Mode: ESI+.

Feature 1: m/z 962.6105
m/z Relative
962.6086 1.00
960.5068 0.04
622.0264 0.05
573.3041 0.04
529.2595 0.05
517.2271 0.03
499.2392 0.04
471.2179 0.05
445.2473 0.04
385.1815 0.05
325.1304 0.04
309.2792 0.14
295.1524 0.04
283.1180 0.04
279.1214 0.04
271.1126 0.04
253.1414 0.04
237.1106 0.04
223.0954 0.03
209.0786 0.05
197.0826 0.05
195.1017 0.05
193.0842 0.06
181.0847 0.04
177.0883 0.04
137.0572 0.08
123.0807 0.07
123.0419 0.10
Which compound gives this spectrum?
Formula: undetermined. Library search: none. tR 8.7 min.

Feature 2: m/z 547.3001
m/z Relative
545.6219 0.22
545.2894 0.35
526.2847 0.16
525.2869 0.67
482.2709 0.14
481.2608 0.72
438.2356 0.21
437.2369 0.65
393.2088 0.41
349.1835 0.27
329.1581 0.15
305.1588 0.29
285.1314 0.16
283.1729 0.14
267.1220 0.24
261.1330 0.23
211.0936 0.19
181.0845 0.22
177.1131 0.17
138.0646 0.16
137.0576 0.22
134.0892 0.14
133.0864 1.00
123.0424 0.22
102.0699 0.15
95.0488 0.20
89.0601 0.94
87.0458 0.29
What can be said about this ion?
Fragments with one fitting formula: 133.0864 C6H13O3+, 89.0601 C4H9O2+. Commonly read as 133.0864 (polyethylene glycol unit), 89.0601 (polyethylene glycol unit), though other structures fit. Formula: undetermined. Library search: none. tR 4.7 min.

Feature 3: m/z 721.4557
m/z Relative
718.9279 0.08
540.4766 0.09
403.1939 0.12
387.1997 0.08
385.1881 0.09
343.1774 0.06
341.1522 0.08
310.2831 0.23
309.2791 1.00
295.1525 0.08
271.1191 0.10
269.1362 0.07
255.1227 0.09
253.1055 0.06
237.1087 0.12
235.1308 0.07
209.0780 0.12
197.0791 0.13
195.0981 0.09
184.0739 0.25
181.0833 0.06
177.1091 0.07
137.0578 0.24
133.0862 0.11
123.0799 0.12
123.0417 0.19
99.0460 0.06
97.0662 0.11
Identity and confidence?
Fragments with one fitting formula: 133.0862 C6H13O3+. Formula: undetermined. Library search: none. tR 8.1 min.

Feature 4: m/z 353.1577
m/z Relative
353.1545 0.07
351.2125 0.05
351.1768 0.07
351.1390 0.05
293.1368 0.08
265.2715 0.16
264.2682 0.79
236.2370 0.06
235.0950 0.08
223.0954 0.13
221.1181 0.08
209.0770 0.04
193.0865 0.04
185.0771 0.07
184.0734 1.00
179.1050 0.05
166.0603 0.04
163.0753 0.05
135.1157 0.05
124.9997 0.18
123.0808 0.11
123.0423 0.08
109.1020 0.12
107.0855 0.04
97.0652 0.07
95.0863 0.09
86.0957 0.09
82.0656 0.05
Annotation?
Fragments with one fitting formula: 109.1020 C8H13+, 97.0652 C6H9O+, 95.0863 C7H11+, 82.0656 C5H8N+. Formula: undetermined. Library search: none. tR 9.9 min.

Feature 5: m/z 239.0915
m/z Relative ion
203.0691 0.05
194.0877 0.10
193.0850 1.00
183.0689 0.04
180.0746 0.10
179.0705 0.86 C10H11O3+
178.0611 0.11
177.0914 0.05 C11H13O2+
175.0727 0.23
167.0286 0.04
166.0552 0.10
165.0547 0.49 C9H9O3+
163.0727 0.04
161.0594 0.10 C10H9O2+
147.0796 0.12
147.0440 0.14 C9H7O2+
135.0787 0.07
135.0466 0.07
133.0645 0.19 C9H9O+
123.0799 0.20
123.0462 0.06
121.0648 0.07 C8H9O+
119.0844 0.09
119.0489 0.07 C8H7O+
109.0618 0.05
105.0699 0.18 C8H9+
105.0464 0.05
91.0546 0.13 C7H7+
Identity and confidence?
Ion formula probably C12H15O5+. This spectrum alone may not be enough to confirm it. Confidence 0.77. tR 3.8 min.

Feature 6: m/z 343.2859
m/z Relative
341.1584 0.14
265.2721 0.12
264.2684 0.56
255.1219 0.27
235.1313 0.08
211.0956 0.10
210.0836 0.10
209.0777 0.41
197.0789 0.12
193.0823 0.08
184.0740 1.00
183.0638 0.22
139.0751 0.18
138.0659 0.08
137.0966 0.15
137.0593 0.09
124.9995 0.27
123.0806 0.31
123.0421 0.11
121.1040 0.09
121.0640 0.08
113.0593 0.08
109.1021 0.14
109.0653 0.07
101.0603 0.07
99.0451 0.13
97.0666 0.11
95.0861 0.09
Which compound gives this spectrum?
Fragments with one fitting formula: 137.0966 C9H13O+, 109.0653 C7H9O+, 101.0603 C5H9O2+, 95.0861 C7H11+. Formula: undetermined. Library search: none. tR 9.8 min.

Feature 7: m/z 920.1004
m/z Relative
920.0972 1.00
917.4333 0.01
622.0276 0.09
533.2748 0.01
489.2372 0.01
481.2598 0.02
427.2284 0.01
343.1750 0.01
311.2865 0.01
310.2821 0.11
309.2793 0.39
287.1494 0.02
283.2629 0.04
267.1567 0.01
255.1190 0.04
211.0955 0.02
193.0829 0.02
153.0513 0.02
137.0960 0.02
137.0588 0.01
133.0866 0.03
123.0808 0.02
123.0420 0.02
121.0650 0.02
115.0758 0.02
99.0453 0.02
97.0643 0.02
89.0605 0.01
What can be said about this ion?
Fragments with one fitting formula: 133.0866 C6H13O3+. Formula: undetermined. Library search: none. tR 11.3 min.

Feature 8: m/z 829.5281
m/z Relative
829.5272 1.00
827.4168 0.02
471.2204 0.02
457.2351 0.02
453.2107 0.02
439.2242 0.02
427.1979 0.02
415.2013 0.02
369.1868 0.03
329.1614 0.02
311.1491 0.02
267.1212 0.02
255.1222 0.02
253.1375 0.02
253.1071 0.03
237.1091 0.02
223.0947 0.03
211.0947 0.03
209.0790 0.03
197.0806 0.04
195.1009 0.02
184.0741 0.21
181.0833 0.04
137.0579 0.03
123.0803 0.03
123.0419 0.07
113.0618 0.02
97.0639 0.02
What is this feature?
Formula: undetermined. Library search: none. tR 8.8 min.

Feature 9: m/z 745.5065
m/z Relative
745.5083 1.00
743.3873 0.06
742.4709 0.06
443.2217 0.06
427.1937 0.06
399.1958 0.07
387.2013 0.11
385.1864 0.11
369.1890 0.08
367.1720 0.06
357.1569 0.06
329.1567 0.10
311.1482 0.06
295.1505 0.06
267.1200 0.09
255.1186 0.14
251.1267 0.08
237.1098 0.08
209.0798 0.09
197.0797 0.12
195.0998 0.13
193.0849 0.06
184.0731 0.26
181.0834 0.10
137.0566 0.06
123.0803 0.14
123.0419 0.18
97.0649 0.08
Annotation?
Fragments with one fitting formula: 97.0649 C6H9O+. Formula: undetermined. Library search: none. tR 8.9 min.

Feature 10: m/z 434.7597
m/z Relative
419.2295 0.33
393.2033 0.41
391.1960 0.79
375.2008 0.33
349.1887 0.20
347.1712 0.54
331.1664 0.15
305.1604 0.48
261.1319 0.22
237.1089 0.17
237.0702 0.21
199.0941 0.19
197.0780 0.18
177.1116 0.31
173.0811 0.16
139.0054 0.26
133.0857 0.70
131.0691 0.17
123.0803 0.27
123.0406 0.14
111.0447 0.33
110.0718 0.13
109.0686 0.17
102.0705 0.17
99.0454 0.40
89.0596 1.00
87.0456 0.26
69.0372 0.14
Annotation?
Fragments with one fitting formula: 111.0447 C6H7O2+, 110.0718 C5H8N3+, 89.0596 C4H9O2+. Commonly read as 89.0596 (polyethylene glycol unit), though other structures fit. Formula: undetermined. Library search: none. tR 4.2 min.

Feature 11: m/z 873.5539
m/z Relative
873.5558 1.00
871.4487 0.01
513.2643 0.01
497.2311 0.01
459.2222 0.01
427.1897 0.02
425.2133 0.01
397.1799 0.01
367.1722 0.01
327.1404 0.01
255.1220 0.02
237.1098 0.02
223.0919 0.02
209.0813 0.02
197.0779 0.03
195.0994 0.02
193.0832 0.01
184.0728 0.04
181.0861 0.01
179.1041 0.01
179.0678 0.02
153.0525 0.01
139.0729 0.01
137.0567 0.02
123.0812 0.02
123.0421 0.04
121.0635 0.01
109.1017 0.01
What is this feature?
Fragments with one fitting formula: 109.1017 C8H13+. Formula: undetermined. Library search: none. tR 8.7 min.

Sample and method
Species named by the depositors: Homo sapiens
Mass spectrometer: maXis
Preparation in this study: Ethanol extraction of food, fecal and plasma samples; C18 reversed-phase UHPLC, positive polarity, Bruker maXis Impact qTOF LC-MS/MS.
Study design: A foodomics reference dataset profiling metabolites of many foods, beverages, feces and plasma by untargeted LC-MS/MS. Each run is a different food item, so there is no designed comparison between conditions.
This injection: extract: ethanol; method: C18 RP-UHPLC, positive polarity, Bruker maXis Impact
Title: CIAO C18-LC-MS/MS Positive Polarity
Keywords: fecal, plasma, food
Repository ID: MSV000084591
